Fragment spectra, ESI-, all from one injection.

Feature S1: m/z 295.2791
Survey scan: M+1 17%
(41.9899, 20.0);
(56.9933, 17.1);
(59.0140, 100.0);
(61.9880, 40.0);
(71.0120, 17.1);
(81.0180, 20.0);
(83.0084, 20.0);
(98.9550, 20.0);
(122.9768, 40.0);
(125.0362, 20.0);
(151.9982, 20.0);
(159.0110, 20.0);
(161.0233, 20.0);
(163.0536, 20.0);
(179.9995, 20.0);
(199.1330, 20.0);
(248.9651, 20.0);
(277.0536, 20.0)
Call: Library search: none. No confident formula. Small ions: 59.0140 C2H3O2-. Retention time: 2.5 min.

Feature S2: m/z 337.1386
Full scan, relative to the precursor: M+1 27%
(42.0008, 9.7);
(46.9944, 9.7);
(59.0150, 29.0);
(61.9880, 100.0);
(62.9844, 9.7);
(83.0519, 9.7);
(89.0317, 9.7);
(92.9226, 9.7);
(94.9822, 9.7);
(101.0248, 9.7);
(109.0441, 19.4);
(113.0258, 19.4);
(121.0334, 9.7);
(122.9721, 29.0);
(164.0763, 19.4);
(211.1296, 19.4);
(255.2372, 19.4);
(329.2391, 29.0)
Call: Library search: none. No confident formula. Small ions: 113.0258 C5H5O3-, 59.0150 C2H3O2-. Possible markers: 113.0258 (hexuronic acid or hexose fragment). Retention time: 2.5 min.

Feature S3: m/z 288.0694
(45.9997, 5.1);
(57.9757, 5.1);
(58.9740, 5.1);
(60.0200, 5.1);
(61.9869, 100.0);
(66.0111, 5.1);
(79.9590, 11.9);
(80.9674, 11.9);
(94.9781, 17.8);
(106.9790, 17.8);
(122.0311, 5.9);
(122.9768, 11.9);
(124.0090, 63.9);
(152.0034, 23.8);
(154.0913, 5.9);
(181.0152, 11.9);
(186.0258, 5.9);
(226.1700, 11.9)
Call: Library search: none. No confident formula. Retention time: 2.5 min.

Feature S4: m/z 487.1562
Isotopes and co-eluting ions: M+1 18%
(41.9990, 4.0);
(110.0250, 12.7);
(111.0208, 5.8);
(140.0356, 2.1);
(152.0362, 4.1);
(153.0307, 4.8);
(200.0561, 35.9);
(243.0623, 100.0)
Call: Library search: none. Ranked ion formulas (unconfirmed): C20H27N2O12-, score 0.43. Retention time: 2.6 min.

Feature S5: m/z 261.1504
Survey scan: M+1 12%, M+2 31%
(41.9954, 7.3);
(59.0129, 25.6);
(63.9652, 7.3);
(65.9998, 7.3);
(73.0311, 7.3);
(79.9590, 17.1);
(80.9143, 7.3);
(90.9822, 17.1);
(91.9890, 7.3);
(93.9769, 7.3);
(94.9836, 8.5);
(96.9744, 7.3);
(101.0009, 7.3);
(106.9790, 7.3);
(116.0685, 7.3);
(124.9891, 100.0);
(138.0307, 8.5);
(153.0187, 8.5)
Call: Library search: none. No confident formula. Small ions: 73.0311 C3H5O2-, 59.0129 C2H3O2-. Retention time: 2.6 min.

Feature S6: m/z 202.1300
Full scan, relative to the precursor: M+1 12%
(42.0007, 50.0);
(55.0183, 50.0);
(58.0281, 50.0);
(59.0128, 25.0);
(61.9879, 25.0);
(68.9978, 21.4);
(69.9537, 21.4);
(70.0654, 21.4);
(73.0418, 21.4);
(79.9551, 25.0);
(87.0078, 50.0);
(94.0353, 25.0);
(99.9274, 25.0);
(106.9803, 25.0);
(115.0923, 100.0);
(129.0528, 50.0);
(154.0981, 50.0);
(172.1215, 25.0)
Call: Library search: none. No confident formula. Losses from the precursor: CH2O to 172.1215. Small ions: 73.0418 C2H5N2O-, 70.0654 C4H8N-. Retention time: 2.4 min.

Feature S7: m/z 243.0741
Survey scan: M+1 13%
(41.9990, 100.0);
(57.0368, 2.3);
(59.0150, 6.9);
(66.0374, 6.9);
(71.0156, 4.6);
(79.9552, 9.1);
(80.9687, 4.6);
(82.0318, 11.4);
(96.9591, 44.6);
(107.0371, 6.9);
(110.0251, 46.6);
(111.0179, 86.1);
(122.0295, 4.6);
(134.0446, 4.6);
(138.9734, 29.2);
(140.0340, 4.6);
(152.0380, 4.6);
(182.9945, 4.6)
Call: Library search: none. No confident formula. Small ions: 82.0318 C4H4NO-, 59.0150 C2H3O2-. Retention time: 2.5 min.

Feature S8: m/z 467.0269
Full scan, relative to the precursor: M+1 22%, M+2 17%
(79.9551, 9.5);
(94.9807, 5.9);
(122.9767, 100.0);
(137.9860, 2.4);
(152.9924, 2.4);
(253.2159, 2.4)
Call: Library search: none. No confident formula. Retention time: 2.4 min.

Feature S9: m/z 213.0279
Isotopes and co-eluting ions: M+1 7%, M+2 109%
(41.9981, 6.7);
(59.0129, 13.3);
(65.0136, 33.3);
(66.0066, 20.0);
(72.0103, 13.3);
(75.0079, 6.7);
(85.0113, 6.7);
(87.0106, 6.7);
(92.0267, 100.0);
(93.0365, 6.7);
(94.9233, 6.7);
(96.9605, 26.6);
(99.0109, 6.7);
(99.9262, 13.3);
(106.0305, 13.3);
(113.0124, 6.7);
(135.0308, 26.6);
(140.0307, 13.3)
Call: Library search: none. Ranked ion formulas (unconfirmed): C6H14ClN2S2-, score 0.10. Losses from the precursor: C2H8NO4P to 72.0103. Small ions: 87.0106 C3H3O3-, 75.0079 C2H3O3-, 72.0103 C2H2NO2-, 59.0129 C2H3O2-. Retention time: 2.6 min.

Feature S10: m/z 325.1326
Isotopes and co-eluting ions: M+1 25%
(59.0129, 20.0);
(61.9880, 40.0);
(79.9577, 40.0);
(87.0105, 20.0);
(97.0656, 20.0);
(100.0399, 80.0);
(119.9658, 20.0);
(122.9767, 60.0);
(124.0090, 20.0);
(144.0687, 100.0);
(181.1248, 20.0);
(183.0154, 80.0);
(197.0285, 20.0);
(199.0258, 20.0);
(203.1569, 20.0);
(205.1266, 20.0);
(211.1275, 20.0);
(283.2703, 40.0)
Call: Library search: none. No confident formula. Small ions: 87.0105 C3H3O3-, 59.0129 C2H3O2-. Retention time: 2.5 min.

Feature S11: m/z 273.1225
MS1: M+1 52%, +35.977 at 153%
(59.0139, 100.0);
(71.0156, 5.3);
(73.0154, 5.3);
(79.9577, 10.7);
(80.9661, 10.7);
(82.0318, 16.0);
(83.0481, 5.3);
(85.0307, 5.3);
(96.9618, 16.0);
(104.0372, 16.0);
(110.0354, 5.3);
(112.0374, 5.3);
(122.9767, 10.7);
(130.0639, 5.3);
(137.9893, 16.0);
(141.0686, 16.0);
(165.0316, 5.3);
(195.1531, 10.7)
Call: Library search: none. No confident formula. Small ions: 110.0354 C4H4N3O-, 85.0307 C4H5O2-, 82.0318 C4H4NO-, 71.0156 C3H3O2-, 59.0139 C2H3O2-. Retention time: 2.5 min.

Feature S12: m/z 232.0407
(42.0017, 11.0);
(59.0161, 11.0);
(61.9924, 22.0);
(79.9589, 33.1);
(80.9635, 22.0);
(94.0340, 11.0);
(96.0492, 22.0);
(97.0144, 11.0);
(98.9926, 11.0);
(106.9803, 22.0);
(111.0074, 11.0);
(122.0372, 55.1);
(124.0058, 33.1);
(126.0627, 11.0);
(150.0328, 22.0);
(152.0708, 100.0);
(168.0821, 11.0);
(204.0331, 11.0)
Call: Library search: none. Ranked ion formulas (unconfirmed): C5H15NO5PS-, score 0.11. Retention time: 2.4 min.

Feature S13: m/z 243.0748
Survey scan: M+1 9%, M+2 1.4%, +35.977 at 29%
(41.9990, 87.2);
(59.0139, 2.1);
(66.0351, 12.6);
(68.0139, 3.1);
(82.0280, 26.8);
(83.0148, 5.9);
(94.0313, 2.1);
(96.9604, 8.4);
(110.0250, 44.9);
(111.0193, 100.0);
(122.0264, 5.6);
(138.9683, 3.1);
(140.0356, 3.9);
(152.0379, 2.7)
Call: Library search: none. No confident formula. Small ions: 111.0193 C4H3N2O2-, 83.0148 C4H3O2-. Retention time: 2.5 min.

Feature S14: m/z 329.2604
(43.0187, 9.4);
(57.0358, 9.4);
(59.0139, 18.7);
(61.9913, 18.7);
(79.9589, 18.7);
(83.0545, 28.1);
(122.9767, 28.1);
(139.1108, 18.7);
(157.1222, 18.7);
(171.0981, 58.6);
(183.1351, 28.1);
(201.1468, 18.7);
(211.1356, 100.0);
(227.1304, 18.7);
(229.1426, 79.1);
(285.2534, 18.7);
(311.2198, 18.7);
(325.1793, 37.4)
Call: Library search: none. No confident formula. Small ions: 59.0139 C2H3O2-, 57.0358 C3H5O-, 43.0187 C2H3O-. Retention time: 2.5 min.

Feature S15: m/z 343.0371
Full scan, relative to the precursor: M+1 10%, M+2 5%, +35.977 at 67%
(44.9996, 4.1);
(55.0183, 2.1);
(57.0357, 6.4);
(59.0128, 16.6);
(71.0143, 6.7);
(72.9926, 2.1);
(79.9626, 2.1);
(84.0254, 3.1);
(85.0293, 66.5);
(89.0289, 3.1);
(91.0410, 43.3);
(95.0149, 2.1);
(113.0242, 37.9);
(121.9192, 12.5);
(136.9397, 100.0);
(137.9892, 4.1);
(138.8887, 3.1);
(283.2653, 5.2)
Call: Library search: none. No confident formula. Small ions: 71.0143 C3H3O2-, 59.0128 C2H3O2-, 57.0357 C3H5O-. Retention time: 2.4 min.

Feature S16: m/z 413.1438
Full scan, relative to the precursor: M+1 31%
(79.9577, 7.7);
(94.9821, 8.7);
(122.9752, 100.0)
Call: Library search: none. Ranked ion formulas (unconfirmed): C23H25O5S-, score 0.09. Retention time: 2.5 min.

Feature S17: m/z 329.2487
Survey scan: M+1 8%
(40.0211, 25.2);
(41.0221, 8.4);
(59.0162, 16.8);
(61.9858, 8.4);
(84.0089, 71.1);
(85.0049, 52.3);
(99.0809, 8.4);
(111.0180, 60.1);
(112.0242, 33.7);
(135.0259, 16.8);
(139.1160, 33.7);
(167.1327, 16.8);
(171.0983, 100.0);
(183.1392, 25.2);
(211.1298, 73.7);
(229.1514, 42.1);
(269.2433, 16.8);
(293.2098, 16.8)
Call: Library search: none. No confident formula. Small ions: 84.0089 C3H2NO2-, 40.0211 C2H2N-. Retention time: 2.6 min.

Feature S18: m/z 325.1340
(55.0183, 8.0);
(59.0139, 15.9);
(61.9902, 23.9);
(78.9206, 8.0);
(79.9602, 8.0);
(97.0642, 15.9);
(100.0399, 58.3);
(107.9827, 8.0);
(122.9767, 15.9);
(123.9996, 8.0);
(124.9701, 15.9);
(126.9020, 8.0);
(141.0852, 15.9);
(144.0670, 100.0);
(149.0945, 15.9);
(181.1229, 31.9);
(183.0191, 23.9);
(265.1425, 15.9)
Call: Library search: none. No confident formula. Small ions: 59.0139 C2H3O2-, 55.0183 C3H3O-. Retention time: 2.5 min.

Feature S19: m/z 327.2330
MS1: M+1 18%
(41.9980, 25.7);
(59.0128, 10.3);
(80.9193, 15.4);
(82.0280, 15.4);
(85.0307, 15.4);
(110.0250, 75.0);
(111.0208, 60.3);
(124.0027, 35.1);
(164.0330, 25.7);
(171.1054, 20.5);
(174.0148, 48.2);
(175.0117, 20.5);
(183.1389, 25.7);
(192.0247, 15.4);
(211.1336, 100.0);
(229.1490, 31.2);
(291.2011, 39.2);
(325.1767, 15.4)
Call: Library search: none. No confident formula. Small ions: 85.0307 C4H5O2-, 59.0128 C2H3O2-. Retention time: 2.6 min.

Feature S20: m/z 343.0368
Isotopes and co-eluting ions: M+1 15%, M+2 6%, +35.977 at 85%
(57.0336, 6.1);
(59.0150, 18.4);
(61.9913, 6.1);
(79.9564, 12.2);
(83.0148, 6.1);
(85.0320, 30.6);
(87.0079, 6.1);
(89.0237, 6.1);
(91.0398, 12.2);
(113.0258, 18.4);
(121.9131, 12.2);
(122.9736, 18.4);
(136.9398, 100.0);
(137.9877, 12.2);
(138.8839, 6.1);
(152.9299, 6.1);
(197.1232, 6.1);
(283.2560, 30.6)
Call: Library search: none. No confident formula. Small ions: 113.0258 C5H5O3-, 91.0398 C3H7O3-, 89.0237 C3H5O3-, 87.0079 C3H3O3-, 83.0148 C4H3O2-, 59.0150 C2H3O2-, 57.0336 C3H5O-. Possible markers: 113.0258 (hexuronic acid or hexose fragment). Retention time: 2.5 min.

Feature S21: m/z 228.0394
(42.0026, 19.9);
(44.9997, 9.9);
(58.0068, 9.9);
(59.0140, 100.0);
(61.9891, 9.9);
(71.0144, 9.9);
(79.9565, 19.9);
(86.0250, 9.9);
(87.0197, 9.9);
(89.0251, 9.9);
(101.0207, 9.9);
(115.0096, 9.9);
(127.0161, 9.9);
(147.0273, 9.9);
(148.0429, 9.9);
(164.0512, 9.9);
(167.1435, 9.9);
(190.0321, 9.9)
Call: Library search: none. No confident formula. Small ions: 89.0251 C3H5O3-, 86.0250 C3H4NO2-, 71.0144 C3H3O2-, 59.0140 C2H3O2-. Retention time: 2.6 min.

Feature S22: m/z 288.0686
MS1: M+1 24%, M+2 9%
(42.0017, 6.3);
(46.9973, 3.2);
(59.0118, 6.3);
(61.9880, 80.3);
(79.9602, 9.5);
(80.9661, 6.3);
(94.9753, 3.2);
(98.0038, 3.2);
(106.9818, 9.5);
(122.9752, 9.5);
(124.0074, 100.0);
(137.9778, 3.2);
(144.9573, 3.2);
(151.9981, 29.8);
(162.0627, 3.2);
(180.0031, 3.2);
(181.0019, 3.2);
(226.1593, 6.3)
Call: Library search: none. No confident formula. Retention time: 2.5 min.

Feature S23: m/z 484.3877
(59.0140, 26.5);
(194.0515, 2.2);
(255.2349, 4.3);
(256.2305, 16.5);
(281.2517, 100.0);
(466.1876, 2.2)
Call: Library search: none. Ranked ion formulas (unconfirmed): C30H50N3O2-, score 0.31. Small ions: 59.0140 C2H3O2-. Retention time: 2.5 min.

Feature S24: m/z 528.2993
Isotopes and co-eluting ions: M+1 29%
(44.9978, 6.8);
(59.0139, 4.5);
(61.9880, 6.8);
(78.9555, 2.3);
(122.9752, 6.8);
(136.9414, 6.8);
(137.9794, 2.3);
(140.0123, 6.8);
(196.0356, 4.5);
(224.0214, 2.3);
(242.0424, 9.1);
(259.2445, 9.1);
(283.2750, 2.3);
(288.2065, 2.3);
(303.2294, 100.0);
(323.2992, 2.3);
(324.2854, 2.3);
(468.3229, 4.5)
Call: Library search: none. Ranked ion formulas (unconfirmed): C27H48NO5P2-, score 0.19. Retention time: 2.5 min.

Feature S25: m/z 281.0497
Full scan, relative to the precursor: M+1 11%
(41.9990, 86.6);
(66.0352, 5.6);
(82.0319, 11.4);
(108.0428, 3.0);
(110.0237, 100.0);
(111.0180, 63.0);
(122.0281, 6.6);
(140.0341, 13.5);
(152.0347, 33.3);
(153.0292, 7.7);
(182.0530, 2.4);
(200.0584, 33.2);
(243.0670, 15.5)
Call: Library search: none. No confident formula. Losses from the precursor: C2H8NO4P to 140.0341. Small ions: 82.0319 C4H4NO-. Retention time: 2.6 min.

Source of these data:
Organism: Haliotis discus hannai
Instrument: ABI Sciex 5600 TripleTOF
Sample: method: negative ion mode, HILIC; acclimation: 30 °C for 62 days; treatment: 31 °C acute heat for 3 hours; material: hepatopancreas; chromatography: HILIC; Acquity UPLC BEH Amide (100 x 2.1mm, 1.7µm); heat exposure: group H exposure to 31°C for 3hours
Study: Metabolomics Adaptation of Juvenile Pacific Abalone Haliotis discus hannai to Heat Stress
